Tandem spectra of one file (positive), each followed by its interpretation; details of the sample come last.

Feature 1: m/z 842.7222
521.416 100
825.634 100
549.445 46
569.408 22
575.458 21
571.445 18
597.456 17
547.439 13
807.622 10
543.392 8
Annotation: Tentative composition C53H96NO6+. Some main peaks are unassigned, so the spectrum may be mixed. tR 26.4 min.

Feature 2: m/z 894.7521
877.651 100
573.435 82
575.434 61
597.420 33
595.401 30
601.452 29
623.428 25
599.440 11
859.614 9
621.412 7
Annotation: Tentative composition C57H100NO6+. tR 26.6 min.

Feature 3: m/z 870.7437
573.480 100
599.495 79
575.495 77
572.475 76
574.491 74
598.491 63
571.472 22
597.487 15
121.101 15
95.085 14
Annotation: Tentative composition C55H98NO6+. The selected precursor is its M+2 isotope peak. tR 26.2 min.

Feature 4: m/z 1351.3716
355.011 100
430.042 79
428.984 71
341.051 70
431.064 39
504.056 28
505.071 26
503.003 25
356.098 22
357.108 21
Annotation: Reads as siloxane background ion. This scan alone may not settle the call. tR 26.4 min.

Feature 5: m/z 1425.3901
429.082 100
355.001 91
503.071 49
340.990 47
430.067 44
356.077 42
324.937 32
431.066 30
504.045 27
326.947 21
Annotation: Reads as siloxane background ion. This scan alone may not settle the call. tR 26.6 min.

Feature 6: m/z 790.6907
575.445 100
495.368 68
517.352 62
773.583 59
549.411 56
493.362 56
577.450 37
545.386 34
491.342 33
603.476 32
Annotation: Tentative composition C49H92NO6+. This scan alone may not settle the call. Some main peaks are unassigned, so the spectrum may be mixed. tR 26.3 min.

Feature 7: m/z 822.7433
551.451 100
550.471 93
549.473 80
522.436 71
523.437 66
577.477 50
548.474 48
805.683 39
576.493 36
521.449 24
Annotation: Tentative composition C51H98NO6+. The selected precursor is its M+2 isotope peak. tR 27.0 min.

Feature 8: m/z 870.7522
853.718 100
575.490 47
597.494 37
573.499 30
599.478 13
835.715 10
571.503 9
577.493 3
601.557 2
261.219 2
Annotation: Neutral losses: H2O + NH3 to 835.715. Ion formula C55H100NO6+; adduct and structure open. tR 26.8 min.

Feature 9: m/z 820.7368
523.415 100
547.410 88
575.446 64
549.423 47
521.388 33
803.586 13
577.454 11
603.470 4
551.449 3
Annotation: Tentative composition C51H98NO6+. This scan alone may not settle the call. Some main peaks are unassigned, so the spectrum may be mixed. tR 27.2 min.

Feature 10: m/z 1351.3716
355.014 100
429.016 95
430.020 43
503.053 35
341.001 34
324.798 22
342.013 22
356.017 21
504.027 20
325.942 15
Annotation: Reads as siloxane background ion. This scan alone may not settle the call. tR 26.5 min.

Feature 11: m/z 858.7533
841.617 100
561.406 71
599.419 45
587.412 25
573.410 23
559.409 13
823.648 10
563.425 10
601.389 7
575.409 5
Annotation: Ion formula C54H100NO6+; adduct and structure open. This scan alone may not settle the call. Some main peaks are unassigned, so the spectrum may be mixed. tR 26.9 min.

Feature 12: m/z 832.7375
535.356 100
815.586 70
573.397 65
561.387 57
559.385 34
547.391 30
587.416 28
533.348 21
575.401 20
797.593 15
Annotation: Tentative composition C52H98NO6+. Some main peaks are unassigned, so the spectrum may be mixed. tR 26.9 min.

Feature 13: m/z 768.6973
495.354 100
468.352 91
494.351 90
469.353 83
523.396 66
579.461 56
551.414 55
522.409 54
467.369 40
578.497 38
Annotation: Tentative composition C47H92NO6+. The selected precursor is its M+2 isotope peak. tR 26.5 min.

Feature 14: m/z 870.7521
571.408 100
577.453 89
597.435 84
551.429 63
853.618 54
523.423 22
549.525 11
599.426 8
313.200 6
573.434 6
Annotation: Assigned ions: 551.429 C33H59O6+, 549.525 C36H69O3+, 313.200 C17H29O5+. Tentative composition C55H100NO6+. Some main peaks are unassigned, so the spectrum may be mixed. tR 27.2 min.

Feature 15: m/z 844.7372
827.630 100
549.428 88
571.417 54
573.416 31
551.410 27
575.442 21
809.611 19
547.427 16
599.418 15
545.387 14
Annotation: Tentative composition C53H98NO6+. This scan alone may not settle the call. Some main peaks are unassigned, so the spectrum may be mixed. tR 26.9 min.

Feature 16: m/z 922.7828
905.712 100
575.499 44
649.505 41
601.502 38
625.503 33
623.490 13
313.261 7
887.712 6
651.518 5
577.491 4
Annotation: Ion formula C59H104NO6+; adduct and structure open. tR 27.0 min.

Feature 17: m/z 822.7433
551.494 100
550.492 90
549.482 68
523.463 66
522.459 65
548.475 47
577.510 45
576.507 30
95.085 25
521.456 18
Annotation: Tentative composition C51H98NO6+. The selected precursor is its M+2 isotope peak. tR 27.0 min.

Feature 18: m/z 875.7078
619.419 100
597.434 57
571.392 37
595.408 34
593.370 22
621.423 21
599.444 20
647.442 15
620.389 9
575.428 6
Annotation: Ion formula C55H96NaO6+; adduct and structure open. This scan alone may not settle the call. Some main peaks are unassigned, so the spectrum may be mixed. tR 26.9 min.

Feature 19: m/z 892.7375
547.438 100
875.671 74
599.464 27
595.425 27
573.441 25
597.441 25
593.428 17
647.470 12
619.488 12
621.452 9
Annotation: Peaks explained: 621.452 C40H61O5+, 599.464 C38H63O5+. Tentative composition C57H98NO6+. tR 26.3 min.

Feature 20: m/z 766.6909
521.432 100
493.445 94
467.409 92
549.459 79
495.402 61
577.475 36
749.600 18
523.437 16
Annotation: Tentative composition C47H92NO6+. This scan alone may not settle the call. tR 26.5 min.

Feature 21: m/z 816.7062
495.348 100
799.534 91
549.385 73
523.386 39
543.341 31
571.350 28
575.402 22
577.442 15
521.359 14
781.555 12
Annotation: Tentative composition C51H94NO6+. This scan alone may not settle the call. Some main peaks are unassigned, so the spectrum may be mixed. tR 26.4 min.

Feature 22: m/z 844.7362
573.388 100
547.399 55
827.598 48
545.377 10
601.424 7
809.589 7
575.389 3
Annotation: Tentative composition C53H98NO6+. Some main peaks are unassigned, so the spectrum may be mixed. tR 26.6 min.

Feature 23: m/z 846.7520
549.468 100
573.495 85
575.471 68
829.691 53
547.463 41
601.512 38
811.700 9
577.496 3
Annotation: Ion formula C53H100NO6+; adduct and structure open. This scan alone may not settle the call. tR 27.1 min.

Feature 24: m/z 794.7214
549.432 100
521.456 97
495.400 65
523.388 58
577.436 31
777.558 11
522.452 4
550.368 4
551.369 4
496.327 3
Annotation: Tentative composition C49H96NO6+. Some main peaks are unassigned, so the spectrum may be mixed. tR 27.0 min.

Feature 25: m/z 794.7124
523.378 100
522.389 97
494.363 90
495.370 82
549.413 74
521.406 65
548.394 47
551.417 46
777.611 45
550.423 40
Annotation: Tentative composition C49H94NO6+. The selected precursor is its M+2 isotope peak. tR 26.5 min.

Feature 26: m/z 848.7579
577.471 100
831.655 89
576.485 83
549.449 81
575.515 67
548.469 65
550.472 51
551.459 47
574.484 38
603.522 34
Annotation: Ion formula C53H100NO6+; adduct and structure open. The selected precursor is its M+2 isotope peak. tR 27.1 min.

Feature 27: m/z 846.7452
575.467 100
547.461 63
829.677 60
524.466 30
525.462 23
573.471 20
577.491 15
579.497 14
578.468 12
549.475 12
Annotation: Tentative composition C53H98NO6+. The selected precursor is its M+2 isotope peak. tR 27.0 min.

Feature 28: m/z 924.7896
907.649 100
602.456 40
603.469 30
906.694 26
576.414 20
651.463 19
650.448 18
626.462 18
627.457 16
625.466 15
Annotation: Tentative composition C59H104NO6+. The selected precursor is its M+2 isotope peak. tR 27.1 min.

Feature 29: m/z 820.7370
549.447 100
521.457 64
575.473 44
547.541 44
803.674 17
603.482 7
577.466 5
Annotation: Ion formula C51H98NO6+; adduct and structure open. tR 27.0 min.

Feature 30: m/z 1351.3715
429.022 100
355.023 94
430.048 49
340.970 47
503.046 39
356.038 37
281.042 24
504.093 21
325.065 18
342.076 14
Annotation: Reads as siloxane background ion. This scan alone may not settle the call. tR 26.3 min.

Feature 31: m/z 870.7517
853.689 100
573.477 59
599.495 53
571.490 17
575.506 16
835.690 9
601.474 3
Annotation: Tentative composition C55H100NO6+. tR 26.7 min.

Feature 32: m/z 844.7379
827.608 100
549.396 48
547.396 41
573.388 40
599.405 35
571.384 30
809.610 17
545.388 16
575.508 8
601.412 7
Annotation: Ion formula C53H98NO6+; adduct and structure open. This scan alone may not settle the call. Some main peaks are unassigned, so the spectrum may be mixed. tR 26.7 min.

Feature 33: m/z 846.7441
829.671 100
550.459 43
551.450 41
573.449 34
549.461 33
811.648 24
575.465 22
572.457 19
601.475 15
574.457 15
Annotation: Tentative composition C53H98NO6+. The selected precursor is its M+2 isotope peak. tR 26.8 min.

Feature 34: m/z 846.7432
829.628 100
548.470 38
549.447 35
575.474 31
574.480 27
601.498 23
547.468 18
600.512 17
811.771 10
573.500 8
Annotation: Tentative composition C53H98NO6+. The selected precursor is its M+2 isotope peak. tR 26.7 min.

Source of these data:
Sample origin: Homo sapiens
Instrument: LTQ Velos ETD
Run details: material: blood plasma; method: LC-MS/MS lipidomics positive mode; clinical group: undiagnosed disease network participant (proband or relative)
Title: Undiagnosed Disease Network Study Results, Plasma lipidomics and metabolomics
